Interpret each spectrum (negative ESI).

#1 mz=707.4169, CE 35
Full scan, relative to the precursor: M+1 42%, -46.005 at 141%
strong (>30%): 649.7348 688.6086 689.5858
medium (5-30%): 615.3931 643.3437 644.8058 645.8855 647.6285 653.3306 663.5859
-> Ion formula probably C42H59O9-. Another ion of the same compound would help confirm this. Some main peaks are unassigned, so the spectrum may be mixed. tR 6219 s.

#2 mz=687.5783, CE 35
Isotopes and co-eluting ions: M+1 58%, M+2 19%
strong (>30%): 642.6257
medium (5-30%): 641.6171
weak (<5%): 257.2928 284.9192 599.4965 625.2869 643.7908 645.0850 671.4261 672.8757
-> Reads as inorganic or metal-containing ion. tR 6227 s.

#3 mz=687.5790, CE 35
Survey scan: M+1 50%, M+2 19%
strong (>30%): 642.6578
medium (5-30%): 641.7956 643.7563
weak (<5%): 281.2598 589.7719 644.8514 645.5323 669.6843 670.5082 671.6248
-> Reads as inorganic or metal-containing ion. tR 6230 s.

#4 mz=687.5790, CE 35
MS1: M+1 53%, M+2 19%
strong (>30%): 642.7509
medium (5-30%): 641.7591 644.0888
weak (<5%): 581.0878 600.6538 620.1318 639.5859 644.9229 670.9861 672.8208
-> Reads as inorganic or metal-containing ion. tR 6234 s.

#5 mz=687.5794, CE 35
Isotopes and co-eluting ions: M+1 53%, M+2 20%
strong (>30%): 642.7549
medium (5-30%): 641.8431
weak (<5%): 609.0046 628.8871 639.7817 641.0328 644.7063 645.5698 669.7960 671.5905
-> Reads as inorganic or metal-containing ion. This scan alone may not settle the call. tR 6257 s.

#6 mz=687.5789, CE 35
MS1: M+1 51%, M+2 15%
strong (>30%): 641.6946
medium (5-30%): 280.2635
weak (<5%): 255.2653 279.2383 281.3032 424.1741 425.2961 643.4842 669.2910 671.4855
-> Reads as inorganic or metal-containing ion. This scan alone may not settle the call. tR 6261 s.

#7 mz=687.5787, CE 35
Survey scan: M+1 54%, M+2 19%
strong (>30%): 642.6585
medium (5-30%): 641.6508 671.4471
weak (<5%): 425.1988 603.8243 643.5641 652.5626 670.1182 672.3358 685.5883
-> Reads as inorganic or metal-containing ion. tR 6272 s.

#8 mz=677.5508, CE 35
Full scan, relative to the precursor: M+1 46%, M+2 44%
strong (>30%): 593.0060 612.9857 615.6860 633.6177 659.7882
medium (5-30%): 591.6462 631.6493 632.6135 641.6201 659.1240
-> Reads as inorganic or metal-containing ion. tR 6284 s.

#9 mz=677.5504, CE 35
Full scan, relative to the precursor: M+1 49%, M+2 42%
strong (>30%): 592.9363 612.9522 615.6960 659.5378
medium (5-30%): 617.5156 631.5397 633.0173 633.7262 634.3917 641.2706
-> Reads as inorganic or metal-containing ion. tR 6287 s.

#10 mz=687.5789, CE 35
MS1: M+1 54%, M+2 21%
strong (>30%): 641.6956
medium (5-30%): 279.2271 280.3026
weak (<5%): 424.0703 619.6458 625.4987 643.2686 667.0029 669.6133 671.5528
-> Reads as inorganic or metal-containing ion. This scan alone may not settle the call. tR 6291 s.

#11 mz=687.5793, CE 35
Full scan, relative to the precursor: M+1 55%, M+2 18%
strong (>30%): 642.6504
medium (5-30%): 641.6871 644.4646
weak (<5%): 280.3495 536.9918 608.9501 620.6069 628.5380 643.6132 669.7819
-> Reads as inorganic or metal-containing ion. This scan alone may not settle the call. tR 6297 s.

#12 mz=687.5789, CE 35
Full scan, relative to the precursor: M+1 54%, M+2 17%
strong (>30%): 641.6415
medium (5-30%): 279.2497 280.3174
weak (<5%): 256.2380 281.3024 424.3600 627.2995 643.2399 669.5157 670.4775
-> Reads as inorganic or metal-containing ion. This scan alone may not settle the call. tR 6299 s.

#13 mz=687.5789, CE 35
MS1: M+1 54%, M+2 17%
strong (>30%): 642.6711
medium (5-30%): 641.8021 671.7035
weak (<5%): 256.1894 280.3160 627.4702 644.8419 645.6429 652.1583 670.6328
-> Reads as inorganic or metal-containing ion. This scan alone may not settle the call. tR 6300 s.

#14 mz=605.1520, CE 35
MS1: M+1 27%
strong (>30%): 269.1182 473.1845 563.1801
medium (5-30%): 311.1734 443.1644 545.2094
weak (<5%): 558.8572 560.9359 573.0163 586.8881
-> Ion formula probably C28H29O15-. This scan alone may not settle the call. tR 6305 s.

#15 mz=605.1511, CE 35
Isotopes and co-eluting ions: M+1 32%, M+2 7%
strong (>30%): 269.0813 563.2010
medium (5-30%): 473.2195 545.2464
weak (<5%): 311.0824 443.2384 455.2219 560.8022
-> Ion formula probably C28H29O15-. This scan alone may not settle the call. tR 6311 s.

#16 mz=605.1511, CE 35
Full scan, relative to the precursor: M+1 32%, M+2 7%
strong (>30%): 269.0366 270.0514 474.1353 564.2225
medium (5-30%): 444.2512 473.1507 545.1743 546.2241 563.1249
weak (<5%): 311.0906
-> Ion formula probably C28H29O15-. This scan alone may not settle the call. Some main peaks are unassigned, so the spectrum may be mixed. tR 6311 s.

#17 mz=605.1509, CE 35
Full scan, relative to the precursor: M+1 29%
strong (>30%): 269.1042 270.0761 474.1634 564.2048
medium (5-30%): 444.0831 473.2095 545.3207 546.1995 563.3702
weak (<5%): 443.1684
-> Ion formula probably C28H29O15-. This scan alone may not settle the call. tR 6318 s.

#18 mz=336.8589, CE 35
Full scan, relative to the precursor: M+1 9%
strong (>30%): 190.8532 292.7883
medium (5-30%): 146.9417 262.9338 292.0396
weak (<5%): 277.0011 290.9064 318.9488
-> Reads as inorganic or metal-containing ion. tR 6318 s.

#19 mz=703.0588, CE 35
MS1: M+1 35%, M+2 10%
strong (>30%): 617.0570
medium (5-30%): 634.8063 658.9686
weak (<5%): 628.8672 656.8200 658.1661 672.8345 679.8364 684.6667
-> Precursor loses C3H2O3 to 617.0570. Candidate ion formulas, none certain: C21H23N2O25- (score 0.13, explains 36%). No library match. tR 6318 s.

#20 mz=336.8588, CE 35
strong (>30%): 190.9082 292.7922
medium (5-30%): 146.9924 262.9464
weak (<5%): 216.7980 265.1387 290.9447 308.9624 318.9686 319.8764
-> Reads as inorganic or metal-containing ion. tR 6324 s.

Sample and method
Listed for the study as a whole: Petroselinum crispum, blank sample
MS platform: LTQ-FT (Thermo Fisher Scientific)
This injection: cultivar: Paramount; treatment: greenhouse grown, 15N labeled; organism: Petroselinum crispum; tissue: shoot
Dataset: LC-MS analysis of parsley
